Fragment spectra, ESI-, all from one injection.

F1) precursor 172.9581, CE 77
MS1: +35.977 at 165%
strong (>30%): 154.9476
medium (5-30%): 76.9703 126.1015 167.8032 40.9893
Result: Likely inorganic or metal-containing ion. Eluted at 13.6 min.

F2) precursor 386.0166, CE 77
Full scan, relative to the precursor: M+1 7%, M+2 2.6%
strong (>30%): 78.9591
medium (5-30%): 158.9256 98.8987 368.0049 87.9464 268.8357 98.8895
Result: Tentatively 2'-deoxycytidine 5'-diphosphate, Nc1ccn(C2CC(O)C(COP(=O)(O)OP(=O)(O)O)O2)c(=O)n1 (C9H15N3O10P2, [M-H]-). Class: Pyrimidine nucleotides. Eluted at 13.6 min.
Candidates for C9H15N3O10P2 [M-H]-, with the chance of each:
  2'-deoxycytidine 5'-diphosphate, Nc1ccn(C2CC(O)C(COP(=O)(O)OP(=O)(O)O)O2)c(=O)n1 66%
  none of these 34%

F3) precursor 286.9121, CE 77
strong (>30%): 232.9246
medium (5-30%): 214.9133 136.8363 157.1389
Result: Likely inorganic or metal-containing ion. Eluted at 13.6 min.

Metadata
Source: Escherichia coli
MS platform: Thermo Orbitrap Exploris 240
This injection: time: 0 h; dose: 4x MIC; strain: clinical isolate; material: bacterial cell pellet
Data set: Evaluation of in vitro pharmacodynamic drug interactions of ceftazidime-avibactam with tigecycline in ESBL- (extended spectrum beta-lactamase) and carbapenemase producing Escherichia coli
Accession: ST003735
